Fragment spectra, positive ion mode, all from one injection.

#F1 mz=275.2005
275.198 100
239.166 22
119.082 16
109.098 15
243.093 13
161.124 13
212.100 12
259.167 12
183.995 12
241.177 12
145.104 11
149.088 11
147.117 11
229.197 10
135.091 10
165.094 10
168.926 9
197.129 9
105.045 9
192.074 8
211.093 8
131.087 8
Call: Ion formula probably C18H27O2+. A better scan would help confirm this. RT = 3.2 min

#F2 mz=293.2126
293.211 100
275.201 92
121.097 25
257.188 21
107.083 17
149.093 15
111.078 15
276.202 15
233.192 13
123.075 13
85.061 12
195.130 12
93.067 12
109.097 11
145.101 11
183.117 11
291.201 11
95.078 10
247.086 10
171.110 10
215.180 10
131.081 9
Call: Ion formula probably C18H29O3+. RT = 3.2 min

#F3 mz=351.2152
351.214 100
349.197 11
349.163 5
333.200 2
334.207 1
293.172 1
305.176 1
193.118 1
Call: Ion C18H32NaO5+, likely [M+Na]+ of C18H32O5; structure open. RT = 3.2 min

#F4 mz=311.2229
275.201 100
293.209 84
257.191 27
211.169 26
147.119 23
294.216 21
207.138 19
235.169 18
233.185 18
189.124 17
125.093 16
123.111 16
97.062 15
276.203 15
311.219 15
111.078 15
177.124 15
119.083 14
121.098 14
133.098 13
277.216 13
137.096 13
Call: Ion formula probably C18H31O4+. (p = 0.83). RT = 3.2 min.
Peak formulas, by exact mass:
m/z 137.096 C9H13O+ (loss of C9H18O3)
m/z 207.138 C13H19O2+ (loss of C5H12O2)
m/z 211.169 C13H23O2+ (loss of C5H8O2)
m/z 235.169 C15H23O2+ (loss of C3H8O2)
m/z 257.191 C18H25O+ (loss of 3 H2O)
m/z 275.201 C18H27O2+ (loss of 2 H2O)
m/z 293.209 C18H29O3+ (loss of H2O)
m/z 311.219 C18H31O4+ precursor

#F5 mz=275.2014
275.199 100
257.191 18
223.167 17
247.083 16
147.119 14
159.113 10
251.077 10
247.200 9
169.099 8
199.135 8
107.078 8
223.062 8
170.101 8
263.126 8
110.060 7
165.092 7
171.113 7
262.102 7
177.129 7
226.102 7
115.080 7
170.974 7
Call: Ion formula probably C18H27O2+. RT = 3.2 min

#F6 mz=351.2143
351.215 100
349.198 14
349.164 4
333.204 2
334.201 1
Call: Ion C18H32NaO5+, likely [M+Na]+ of C18H32O5; structure open. RT = 3.2 min

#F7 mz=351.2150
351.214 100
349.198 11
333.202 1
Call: Ion formula probably C18H32NaO5+. RT = 3.2 min

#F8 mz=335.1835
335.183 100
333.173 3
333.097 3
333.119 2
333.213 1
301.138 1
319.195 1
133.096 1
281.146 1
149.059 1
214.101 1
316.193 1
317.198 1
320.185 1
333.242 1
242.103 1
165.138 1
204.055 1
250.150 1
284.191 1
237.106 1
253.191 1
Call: Ion formula probably C17H28NaO5+. Another ion of the same compound would help confirm this. RT = 3.2 min

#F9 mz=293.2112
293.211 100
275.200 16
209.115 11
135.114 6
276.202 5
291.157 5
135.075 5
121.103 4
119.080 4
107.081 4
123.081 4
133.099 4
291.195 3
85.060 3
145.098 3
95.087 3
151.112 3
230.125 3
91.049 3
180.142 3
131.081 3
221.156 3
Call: Composition C18H29O3+; not identified further. RT = 3.2 min

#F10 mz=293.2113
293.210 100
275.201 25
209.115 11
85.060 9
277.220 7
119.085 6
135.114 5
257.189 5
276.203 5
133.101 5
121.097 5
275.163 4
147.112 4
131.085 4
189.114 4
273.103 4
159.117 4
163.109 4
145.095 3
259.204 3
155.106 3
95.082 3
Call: Composition C18H29O3+; not identified further. RT = 3.3 min

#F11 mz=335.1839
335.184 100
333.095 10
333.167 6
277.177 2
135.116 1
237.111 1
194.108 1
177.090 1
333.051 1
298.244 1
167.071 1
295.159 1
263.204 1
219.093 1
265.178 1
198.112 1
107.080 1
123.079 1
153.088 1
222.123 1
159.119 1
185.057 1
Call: Ion formula probably C17H28NaO5+. Another ion of the same compound would help confirm this. RT = 3.3 min

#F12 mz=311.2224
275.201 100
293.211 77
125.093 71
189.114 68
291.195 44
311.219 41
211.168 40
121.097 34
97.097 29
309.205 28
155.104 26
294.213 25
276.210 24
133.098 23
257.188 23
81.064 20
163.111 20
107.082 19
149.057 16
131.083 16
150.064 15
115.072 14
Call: Ion formula probably C18H31O4+. Some main peaks are unassigned, so the spectrum may be mixed. RT = 3.3 min

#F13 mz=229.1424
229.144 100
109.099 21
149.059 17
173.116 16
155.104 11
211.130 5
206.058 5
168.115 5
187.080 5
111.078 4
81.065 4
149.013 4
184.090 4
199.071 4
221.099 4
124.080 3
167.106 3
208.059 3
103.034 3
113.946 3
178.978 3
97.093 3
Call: Mass differences fit H2O to 211.130. No formula scored well. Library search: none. RT = 3.3 min

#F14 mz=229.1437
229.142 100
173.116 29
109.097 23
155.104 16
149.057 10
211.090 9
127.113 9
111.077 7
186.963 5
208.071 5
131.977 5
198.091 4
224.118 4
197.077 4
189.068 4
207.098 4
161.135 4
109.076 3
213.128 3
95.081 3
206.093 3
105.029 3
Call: Ion formula probably C12H21O4+. This spectrum alone may not be enough to confirm it. RT = 3.3 min

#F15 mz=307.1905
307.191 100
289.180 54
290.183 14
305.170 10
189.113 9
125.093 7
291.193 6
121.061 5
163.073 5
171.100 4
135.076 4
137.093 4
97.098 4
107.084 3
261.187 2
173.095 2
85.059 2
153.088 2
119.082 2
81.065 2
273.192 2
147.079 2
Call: Ion formula probably C18H27O4+. (p = 0.53). RT = 3.3 min.
Peak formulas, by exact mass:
m/z 107.084 C8H11+
m/z 163.073 C10H11O2+ (loss of C8H16O2)
m/z 171.100 C9H15O3+ (loss of C9H12O)
m/z 173.095 C12H13O+ (loss of C6H14O3)
m/z 189.113 C9H17O4+ (loss of C9H10)
m/z 289.180 C18H25O3+ (loss of H2O)
m/z 307.191 C18H27O4+ precursor

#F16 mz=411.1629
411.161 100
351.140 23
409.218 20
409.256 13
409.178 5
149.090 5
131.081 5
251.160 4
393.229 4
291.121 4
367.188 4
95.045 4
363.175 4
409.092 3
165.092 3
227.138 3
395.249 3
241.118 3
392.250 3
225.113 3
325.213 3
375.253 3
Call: Ion formula probably C18H28NaO9+. A better scan would help confirm this. RT = 3.3 min

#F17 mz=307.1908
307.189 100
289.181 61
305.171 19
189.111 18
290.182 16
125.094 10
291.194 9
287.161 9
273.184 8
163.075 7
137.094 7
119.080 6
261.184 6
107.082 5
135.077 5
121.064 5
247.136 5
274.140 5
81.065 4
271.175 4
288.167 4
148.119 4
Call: Ion formula probably C18H27O4+. (p = 0.83). RT = 3.3 min.
Peak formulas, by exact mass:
m/z 121.064 C8H9O+ (loss of C10H18O3)
m/z 137.094 C9H13O+ (loss of C9H14O3)
m/z 163.075 C10H11O2+ (loss of C8H16O2)
m/z 189.111 C9H17O4+ (loss of C9H10)
m/z 261.184 C17H25O2+ (loss of CH2O2)
m/z 289.181 C18H25O3+ (loss of H2O)
m/z 307.189 C18H27O4+ precursor

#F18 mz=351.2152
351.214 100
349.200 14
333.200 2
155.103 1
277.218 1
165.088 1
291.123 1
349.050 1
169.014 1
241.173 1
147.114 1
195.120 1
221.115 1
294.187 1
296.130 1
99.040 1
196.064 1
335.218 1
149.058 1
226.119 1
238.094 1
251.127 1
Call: Ion formula probably C18H32NaO5+. A better scan would help confirm this. RT = 3.3 min

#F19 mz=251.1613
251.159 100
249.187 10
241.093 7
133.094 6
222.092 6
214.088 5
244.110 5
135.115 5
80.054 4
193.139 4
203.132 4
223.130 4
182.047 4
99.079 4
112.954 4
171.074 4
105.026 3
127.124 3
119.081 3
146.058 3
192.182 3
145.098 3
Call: Mass differences fit C2H4 to 223.130. Fragments with one fitting formula: 127.124 C7H15N2+. No formula scored well. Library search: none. RT = 3.3 min

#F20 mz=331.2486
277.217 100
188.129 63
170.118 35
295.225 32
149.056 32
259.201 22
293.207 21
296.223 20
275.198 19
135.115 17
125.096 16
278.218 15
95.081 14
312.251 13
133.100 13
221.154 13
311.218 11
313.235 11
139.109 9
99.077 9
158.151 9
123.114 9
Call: Ion formula probably C18H35O5+. RT = 3.3 min

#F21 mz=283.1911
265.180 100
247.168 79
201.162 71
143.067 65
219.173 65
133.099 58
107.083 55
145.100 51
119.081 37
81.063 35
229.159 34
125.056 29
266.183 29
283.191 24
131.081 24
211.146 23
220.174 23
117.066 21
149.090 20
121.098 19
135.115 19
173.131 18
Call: Ion formula probably C16H27O4+. Some main peaks are unassigned, so the spectrum may be mixed. RT = 3.3 min

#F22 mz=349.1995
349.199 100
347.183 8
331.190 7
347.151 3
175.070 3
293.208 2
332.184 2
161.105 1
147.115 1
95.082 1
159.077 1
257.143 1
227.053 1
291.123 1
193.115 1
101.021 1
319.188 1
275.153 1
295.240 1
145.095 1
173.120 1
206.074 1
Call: Ion formula probably C18H30NaO5+. Another ion of the same compound would help confirm this. RT = 3.4 min

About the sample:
Organism: Homo sapiens
Instrument: maXis
Clinical group: healthy
Material: skin
Study: DrugMetabolism
Tags: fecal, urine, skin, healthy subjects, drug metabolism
